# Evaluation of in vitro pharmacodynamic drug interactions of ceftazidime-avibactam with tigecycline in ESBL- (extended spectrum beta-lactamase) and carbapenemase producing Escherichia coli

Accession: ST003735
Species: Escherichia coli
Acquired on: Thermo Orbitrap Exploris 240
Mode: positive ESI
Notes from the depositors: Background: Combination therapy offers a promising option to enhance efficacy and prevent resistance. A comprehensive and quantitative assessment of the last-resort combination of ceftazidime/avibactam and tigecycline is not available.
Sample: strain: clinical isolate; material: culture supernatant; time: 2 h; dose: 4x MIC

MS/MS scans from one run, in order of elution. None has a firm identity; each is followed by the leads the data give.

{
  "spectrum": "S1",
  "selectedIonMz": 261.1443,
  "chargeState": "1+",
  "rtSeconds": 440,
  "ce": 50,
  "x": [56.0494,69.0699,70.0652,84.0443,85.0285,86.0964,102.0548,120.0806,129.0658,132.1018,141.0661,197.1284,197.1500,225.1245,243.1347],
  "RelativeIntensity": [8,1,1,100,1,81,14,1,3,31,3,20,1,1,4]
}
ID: [M+H]+ of C11H20N2O5; a weak lead is Glu-Leu, CC(C)CC(NC(=O)C(N)CCC(=O)O)C(=O)O or something close to it. Estimated probability 0.52.
Annotated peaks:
- 56.0494 C3H6N+
- 84.0443 C4H6NO+
- 86.0964 C5H12N+
- 102.0548 C4H8NO2+
- 132.1018 C6H14NO2+
- 197.1284 C10H17N2O2+
Candidates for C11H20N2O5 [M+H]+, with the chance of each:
- Glu-Leu, CC(C)CC(NC(=O)C(N)CCC(=O)O)C(=O)O (0.45)
- glutamylisoleucine, CCC(C)C(NC(=O)C(N)CCC(=O)O)C(=O)O (0.04)
- other (0.51)

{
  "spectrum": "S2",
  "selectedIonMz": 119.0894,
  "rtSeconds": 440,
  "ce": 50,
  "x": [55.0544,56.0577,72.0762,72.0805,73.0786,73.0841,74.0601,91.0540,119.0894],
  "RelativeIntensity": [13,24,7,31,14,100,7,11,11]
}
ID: Neutral losses: CH2O2 to 73.0841. No formula scored well. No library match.

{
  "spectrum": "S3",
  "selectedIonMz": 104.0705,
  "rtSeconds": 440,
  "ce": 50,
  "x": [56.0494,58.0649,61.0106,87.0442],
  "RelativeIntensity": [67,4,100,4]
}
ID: Ion C4H10NO2+, likely [M+H]+ of C4H9NO2; structure open. Much of the strong signal is not assigned to this ion.

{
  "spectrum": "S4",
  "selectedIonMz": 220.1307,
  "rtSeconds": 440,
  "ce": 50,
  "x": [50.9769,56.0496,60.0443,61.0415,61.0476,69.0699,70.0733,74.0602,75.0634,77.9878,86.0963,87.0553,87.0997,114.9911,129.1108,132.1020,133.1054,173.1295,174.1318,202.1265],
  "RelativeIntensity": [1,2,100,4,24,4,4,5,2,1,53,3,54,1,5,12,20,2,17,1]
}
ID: By mass alone: 132.1020 C6H14NO2+, 86.0963 C5H12N+, 60.0443 C2H6NO+. Possible markers: 86.0963 (leucine or isoleucine immonium). No formula scored well. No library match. The spectrum may be mixed.

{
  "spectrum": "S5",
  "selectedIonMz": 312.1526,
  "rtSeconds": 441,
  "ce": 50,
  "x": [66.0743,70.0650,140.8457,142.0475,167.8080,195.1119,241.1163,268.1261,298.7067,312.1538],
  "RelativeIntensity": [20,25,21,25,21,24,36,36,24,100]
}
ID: Ion C12H23N3NaO5+, likely [M+Na]+ of C12H23N3O5; structure open. A better scan would help confirm this. Estimated probability 0.93.
Annotated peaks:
- 70.0650 C4H8N+
- 142.0475 C4H9NNaO3+
- 195.1119 C10H15N2O2+
- 241.1163 C9H18N2NaO4+
- 268.1261 C10H19N3NaO4+
- 312.1538 C12H23N3NaO5+ (precursor)
Candidates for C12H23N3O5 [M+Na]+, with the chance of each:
- Thr-Val-Ala, CC(NC(=O)C(NC(=O)C(N)C(C)O)C(C)C)C(=O)O (0.41)
- other (0.59)

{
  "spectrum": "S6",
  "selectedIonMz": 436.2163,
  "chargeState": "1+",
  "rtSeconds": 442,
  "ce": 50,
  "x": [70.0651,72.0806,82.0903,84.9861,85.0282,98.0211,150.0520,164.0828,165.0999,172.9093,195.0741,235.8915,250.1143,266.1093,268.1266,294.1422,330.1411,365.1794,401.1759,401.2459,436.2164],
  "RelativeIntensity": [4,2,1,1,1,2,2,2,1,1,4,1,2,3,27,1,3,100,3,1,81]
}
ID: [M+Na]+ of C18H31N5O6; a weak lead is CC(N)C(=O)NC(C(=O)NCC(=O)N1CCCC1C(=O)NC(C)C(=O)O)C(C)C or something close to it. Estimated probability 0.51.
Annotated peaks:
- 268.1266 C10H19N3NaO4+
- 365.1794 C15H26N4NaO5+
- 436.2164 C18H31N5NaO6+ (precursor)
Candidates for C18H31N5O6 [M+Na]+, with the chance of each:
- CC(N)C(=O)NC(C(=O)NCC(=O)N1CCCC1C(=O)NC(C)C(=O)O)C(C)C (0.25)
- other (0.75)

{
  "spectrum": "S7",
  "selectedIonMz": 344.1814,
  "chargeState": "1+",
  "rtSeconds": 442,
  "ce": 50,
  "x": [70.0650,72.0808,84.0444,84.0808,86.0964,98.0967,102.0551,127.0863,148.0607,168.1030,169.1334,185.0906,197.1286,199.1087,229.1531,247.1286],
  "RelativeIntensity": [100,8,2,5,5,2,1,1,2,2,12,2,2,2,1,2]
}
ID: Likely Pro-Val-Glu, CC(C)C(NC(=O)C1CCCN1)C(=O)NC(CCC(=O)O)C(=O)O or a close isomer (C15H25N3O6, [M+H]+). Estimated probability 0.73.
Annotated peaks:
- 70.0650 C4H8N+
- 72.0808 C4H10N+
- 84.0808 C5H10N+
- 86.0964 C5H12N+
- 169.1334 C9H17N2O+
Candidates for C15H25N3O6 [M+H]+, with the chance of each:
- Pro-Val-Glu, CC(C)C(NC(=O)C1CCCN1)C(=O)NC(CCC(=O)O)C(=O)O (0.73)
- other (0.27)

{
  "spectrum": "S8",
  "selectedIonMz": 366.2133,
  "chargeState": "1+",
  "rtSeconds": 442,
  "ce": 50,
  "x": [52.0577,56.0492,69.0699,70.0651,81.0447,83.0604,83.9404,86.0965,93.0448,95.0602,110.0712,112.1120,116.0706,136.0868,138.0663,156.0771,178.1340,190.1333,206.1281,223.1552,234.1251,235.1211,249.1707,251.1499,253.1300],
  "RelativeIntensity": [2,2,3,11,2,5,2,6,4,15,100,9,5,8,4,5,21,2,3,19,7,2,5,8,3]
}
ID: [M+H]+ of C17H27N5O4; a weak lead is CCC(C)C(N)C(=O)NC(Cc1cnc[nH]1)C(=O)N1CCCC1C(=O)O or something close to it. Estimated probability 0.52.
Annotated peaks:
- 70.0651 C4H8N+
- 83.0604 C4H7N2+
- 86.0965 C5H12N+
- 95.0602 C5H7N2+
- 110.0712 C5H8N3+
- 112.1120 C7H14N+
- 116.0706 C5H10NO2+
- 136.0868 C7H10N3+
- 156.0771 C6H10N3O2+
- 178.1340 C10H16N3+
- 223.1552 C11H19N4O+
- 249.1707 C13H21N4O+
- 251.1499 C12H19N4O2+
Candidates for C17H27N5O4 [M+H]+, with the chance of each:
- CCC(C)C(N)C(=O)NC(Cc1cnc[nH]1)C(=O)N1CCCC1C(=O)O (0.10)
- CCC(C)C(NC(=O)C(N)Cc1cnc[nH]1)C(=O)N1CCCC1C(=O)O (0.07)
- other (0.83)

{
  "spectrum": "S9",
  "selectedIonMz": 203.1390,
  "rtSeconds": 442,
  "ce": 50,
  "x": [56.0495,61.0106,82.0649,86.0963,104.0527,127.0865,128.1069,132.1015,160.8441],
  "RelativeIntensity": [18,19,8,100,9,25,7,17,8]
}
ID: Ion C9H19N2O3+, likely [M+H]+ of C9H18N2O3; structure open. Estimated probability 0.75.
Annotated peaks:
- 56.0495 C3H6N+
- 82.0649 C5H8N+
- 86.0963 C5H12N+
- 127.0865 C6H11N2O+
- 128.1069 C7H14NO+
- 132.1015 C6H14NO2+
Candidates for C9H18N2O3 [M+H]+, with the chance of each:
- Ala-Ile, CCC(C)C(NC(=O)C(C)N)C(=O)O (0.23)
- Ala-Leu, CC(C)CC(NC(=O)C(C)N)C(=O)O (0.05)
- Leu-ala, CC(C)CC(N)C(=O)NC(C)C(=O)O (0.03)
- other (0.69)

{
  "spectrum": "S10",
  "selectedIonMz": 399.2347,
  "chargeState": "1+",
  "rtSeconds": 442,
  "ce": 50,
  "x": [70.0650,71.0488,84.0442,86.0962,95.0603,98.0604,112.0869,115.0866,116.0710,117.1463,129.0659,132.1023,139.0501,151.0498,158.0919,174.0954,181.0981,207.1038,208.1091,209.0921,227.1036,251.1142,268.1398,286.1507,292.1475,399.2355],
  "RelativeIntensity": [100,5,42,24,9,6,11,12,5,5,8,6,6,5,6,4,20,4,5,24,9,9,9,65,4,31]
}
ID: [M+H]+ of C17H30N6O5; a weak lead is Pyroglutamylisoleucylarginine, CCC(C)C(NC(=O)C1CCC(=O)N1)C(=O)NC(CCCN=C(N)N)C(=O)O or something close to it. Estimated probability 0.62.
Annotated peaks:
- 70.0650 C4H8N+
- 71.0488 C4H7O+
- 84.0442 C4H6NO+
- 86.0962 C5H12N+
- 95.0603 C5H7N2+
- 98.0604 C5H8NO+
- 112.0869 C5H10N3+
- 115.0866 C5H11N2O+
- 116.0710 C5H10NO2+
- 129.0659 C5H9N2O2+
- 132.1023 C6H14NO2+
- 139.0501 C6H7N2O2+
- 151.0498 C7H7N2O2+
- 158.0919 C6H12N3O2+
- 209.0921 C10H13N2O3+
- 251.1142 C11H15N4O3+
- 268.1398 C11H18N5O3+
- 286.1507 C11H20N5O4+
- 399.2355 C17H31N6O5+ (precursor)

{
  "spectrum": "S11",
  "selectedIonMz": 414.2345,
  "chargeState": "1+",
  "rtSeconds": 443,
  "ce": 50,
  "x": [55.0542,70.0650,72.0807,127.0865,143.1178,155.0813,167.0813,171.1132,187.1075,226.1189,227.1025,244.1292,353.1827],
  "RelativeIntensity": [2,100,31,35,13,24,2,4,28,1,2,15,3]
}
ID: [M+H]+ of C18H31N5O6; a weak lead is CC(N)C(=O)NC(C(=O)NCC(=O)N1CCCC1C(=O)NC(C)C(=O)O)C(C)C or something close to it. Likely class: Polypeptides. Estimated probability 0.51.
Annotated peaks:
- 70.0650 C4H8N+
- 72.0807 C4H10N+
- 127.0865 C6H11N2O+
- 143.1178 C7H15N2O+
- 155.0813 C7H11N2O2+
- 187.1075 C8H15N2O3+
- 244.1292 C10H18N3O4+
Candidates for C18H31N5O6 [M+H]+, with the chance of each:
- CC(N)C(=O)NC(C(=O)NCC(=O)N1CCCC1C(=O)NC(C)C(=O)O)C(C)C (0.39)
- CC(NC(=O)C1CCCN1C(=O)CNC(=O)C(C)NC(=O)C(N)C(C)C)C(=O)O (in silico) (0.03)
- other (0.58)

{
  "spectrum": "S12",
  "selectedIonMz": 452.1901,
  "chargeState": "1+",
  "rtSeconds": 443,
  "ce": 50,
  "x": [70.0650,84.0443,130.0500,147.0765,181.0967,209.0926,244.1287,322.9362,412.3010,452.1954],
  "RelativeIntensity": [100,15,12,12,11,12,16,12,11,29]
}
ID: [M+K]+ of C18H31N5O6; a weak lead is CC(N)C(=O)NC(C(=O)NCC(=O)N1CCCC1C(=O)NC(C)C(=O)O)C(C)C or something close to it. Another ion of the same compound would help confirm this. Estimated probability 0.50.
Annotated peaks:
- 70.0650 C4H8N+
- 84.0443 C4H6NO+
- 130.0500 C5H8NO3+
- 147.0765 C5H11N2O3+
- 181.0967 C9H13N2O2+
- 209.0926 C10H13N2O3+
- 244.1287 C10H18N3O4+
- 452.1954 C18H31KN5O6+ (precursor)

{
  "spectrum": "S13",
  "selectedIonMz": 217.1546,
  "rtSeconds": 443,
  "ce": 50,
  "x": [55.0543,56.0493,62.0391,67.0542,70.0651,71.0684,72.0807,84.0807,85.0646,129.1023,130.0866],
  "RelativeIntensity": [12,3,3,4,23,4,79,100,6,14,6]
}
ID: Ion C10H21N2O3+, likely [M+H]+ of C10H20N2O3; structure open. Estimated probability 0.85. The spectrum may be mixed.
Annotated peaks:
- 55.0543 C4H7+
- 67.0542 C5H7+
- 70.0651 C4H8N+
- 72.0807 C4H10N+
- 84.0807 C5H10N+
- 85.0646 C5H9O+
- 129.1023 C6H13N2O+
- 130.0866 C6H12NO2+
Candidates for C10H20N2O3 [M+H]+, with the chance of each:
- Valylvaline, CC(C)C(N)C(=O)NC(C(=O)O)C(C)C (0.12)
- other (0.88)

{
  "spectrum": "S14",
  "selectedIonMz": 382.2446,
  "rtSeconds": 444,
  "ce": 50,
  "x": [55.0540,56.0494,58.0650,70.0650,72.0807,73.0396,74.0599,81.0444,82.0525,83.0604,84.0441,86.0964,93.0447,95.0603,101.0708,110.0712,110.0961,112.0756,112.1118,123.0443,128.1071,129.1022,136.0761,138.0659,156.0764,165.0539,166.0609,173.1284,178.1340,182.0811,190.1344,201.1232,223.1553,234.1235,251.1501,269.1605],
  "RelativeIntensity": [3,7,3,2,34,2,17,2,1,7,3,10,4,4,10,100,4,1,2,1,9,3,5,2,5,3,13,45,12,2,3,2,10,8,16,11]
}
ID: [M+H]+ of C18H31N5O4; a weak lead is CCC(C)C(N)C(=O)NC(Cc1cnc[nH]1)C(=O)NC(CC(C)C)C(=O)O or something close to it. Estimated probability 0.51. The spectrum may be mixed.
Annotated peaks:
- 56.0494 C3H6N+
- 72.0807 C4H10N+
- 74.0599 C3H8NO+
- 83.0604 C4H7N2+
- 86.0964 C5H12N+
- 93.0447 C5H5N2+
- 101.0708 C4H9N2O+
- 110.0712 C5H8N3+
- 110.0961 C7H12N+
- 128.1071 C7H14NO+
- 136.0761 C8H10NO+
- 156.0764 C6H10N3O2+
- 166.0609 C7H8N3O2+
- 173.1284 C8H17N2O2+
- 178.1340 C10H16N3+
- 223.1553 C11H19N4O+
- 234.1235 C12H16N3O2+
- 251.1501 C12H19N4O2+
- 269.1605 C12H21N4O3+

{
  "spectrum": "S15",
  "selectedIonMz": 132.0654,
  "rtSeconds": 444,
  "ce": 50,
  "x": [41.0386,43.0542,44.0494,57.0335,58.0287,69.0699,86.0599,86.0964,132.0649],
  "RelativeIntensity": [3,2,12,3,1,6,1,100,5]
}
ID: Composition C5H10NO3+; not identified further. Much of the strong signal is not assigned to this ion. The spectrum may be mixed.
